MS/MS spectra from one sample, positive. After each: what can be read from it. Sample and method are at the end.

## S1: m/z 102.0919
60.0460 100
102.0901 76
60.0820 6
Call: Tentative composition C5H12NO+. Retention time: 0.1 min.

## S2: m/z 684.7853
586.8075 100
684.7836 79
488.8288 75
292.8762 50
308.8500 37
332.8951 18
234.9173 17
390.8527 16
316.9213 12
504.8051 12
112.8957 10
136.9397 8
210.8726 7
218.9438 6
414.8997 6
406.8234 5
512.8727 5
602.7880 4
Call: Reads as inorganic or metal-containing ion. Confidence 0.80. Retention time: 0.4 min.

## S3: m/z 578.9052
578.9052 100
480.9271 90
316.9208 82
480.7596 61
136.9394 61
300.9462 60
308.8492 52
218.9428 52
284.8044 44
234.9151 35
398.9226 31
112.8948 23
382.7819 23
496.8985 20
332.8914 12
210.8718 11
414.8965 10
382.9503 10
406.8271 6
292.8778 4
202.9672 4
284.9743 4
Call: Reads as inorganic or metal-containing ion. Confidence 0.80. Retention time: 0.4 min.

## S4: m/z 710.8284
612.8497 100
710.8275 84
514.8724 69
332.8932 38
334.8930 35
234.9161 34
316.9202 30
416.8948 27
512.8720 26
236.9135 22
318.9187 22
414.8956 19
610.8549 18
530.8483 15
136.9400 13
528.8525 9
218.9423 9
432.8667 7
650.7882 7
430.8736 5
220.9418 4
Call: Likely salt cluster ion: C9H13O20PNa7K2+. Confidence 0.53. Retention time: 0.4 min.

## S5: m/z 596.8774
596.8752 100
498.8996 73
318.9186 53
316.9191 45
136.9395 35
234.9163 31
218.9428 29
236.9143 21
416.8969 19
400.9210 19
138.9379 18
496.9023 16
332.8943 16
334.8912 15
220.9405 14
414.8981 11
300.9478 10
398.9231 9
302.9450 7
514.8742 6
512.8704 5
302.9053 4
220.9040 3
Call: Reads as inorganic or metal-containing ion. Confidence 0.80. Retention time: 0.4 min.

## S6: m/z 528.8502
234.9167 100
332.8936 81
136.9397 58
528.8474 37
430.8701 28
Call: Reads as inorganic or metal-containing ion. Confidence 0.80. Retention time: 0.4 min.

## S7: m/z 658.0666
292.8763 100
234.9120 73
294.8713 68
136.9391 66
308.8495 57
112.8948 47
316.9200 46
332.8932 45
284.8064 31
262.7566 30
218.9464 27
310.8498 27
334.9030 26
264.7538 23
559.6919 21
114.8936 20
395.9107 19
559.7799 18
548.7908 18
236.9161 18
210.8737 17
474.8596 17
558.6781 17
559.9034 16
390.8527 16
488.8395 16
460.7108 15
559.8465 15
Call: Reads as inorganic or metal-containing ion. Confidence 0.65. Retention time: 0.4 min.

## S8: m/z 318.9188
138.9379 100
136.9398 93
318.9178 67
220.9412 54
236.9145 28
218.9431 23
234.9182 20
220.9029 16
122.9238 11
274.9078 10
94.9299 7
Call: Reads as inorganic or metal-containing ion. Confidence 0.80. Retention time: 0.4 min.

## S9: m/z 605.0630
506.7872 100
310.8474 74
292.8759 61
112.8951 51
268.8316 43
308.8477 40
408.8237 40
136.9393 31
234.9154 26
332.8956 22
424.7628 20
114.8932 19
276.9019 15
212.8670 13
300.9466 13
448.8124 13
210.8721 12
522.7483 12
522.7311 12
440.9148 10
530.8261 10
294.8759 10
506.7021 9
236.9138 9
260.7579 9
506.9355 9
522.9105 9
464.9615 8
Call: Reads as inorganic or metal-containing ion. Confidence 0.80. Retention time: 0.4 min.

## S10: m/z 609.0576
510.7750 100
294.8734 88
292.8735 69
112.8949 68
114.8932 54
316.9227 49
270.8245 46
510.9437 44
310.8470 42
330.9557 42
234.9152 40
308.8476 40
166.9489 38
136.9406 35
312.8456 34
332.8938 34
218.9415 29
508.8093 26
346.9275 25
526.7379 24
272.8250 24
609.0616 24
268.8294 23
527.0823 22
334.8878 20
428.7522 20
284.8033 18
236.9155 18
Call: Reads as inorganic or metal-containing ion. Confidence 0.80. Retention time: 0.4 min.

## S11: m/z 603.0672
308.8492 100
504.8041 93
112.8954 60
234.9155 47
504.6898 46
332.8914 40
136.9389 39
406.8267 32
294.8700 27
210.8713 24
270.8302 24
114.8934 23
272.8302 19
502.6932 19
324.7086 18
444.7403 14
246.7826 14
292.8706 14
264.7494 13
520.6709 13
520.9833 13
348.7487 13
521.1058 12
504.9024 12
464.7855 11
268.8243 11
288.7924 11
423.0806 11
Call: Reads as inorganic or metal-containing ion. Confidence 0.80. Retention time: 0.4 min.

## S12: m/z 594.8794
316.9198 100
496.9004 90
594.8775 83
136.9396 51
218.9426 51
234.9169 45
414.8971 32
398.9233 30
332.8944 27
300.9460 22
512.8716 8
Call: Reads as inorganic or metal-containing ion. Confidence 0.80. Retention time: 0.4 min.

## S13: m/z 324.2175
324.2156 100 C18H30NO4+ precursor
149.0226 57 C8H5O3+ (loss of C10H25NO)
279.1588 55 C16H23O4+ (loss of C2H7N)
205.0850 25
279.0908 6
Call: The ion is C18H30NO4+. A better scan would help confirm this. Confidence 0.96. Retention time: 0.1 min.

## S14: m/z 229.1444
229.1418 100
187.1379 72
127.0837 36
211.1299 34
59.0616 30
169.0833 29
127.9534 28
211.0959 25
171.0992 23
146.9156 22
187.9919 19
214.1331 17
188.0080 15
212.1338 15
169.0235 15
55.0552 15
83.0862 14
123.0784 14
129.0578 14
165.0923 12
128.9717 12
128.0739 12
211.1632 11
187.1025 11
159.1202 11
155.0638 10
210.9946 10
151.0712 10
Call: Tentative composition C12H21O4+. This spectrum alone may not be enough to confirm it. Retention time: 0.2 min.

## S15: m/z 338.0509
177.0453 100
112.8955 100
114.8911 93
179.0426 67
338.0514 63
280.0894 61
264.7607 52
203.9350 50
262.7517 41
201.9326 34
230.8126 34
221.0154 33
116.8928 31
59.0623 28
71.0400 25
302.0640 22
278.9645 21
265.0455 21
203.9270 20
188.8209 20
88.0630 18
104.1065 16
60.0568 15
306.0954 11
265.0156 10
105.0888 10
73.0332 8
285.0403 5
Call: Reads as inorganic or metal-containing ion. Confidence 0.80. Retention time: 0.4 min.

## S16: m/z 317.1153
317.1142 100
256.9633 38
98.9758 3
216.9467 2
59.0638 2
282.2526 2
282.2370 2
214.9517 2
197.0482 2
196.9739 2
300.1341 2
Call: Tentative composition C16H22KO4+. Another ion of the same compound would help confirm this. Retention time: 0.1 min.

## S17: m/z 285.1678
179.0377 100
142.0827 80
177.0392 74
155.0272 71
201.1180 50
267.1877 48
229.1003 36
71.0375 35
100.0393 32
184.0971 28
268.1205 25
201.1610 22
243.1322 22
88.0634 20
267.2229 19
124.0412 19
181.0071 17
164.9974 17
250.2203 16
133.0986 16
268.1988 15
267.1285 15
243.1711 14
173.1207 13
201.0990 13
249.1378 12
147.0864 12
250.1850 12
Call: Unknown. Retention time: 0.3 min.

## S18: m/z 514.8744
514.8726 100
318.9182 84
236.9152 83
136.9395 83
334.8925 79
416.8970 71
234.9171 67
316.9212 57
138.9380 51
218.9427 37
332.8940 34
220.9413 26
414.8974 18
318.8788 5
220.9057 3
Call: Reads as inorganic or metal-containing ion. Confidence 0.80. Retention time: 0.4 min.

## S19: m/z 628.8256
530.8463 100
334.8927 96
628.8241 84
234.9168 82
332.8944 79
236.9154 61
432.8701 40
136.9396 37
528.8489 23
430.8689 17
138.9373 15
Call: Reads as inorganic or metal-containing ion. Confidence 0.80. Retention time: 0.4 min.

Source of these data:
Sample metadata: run type: pooled QC
Data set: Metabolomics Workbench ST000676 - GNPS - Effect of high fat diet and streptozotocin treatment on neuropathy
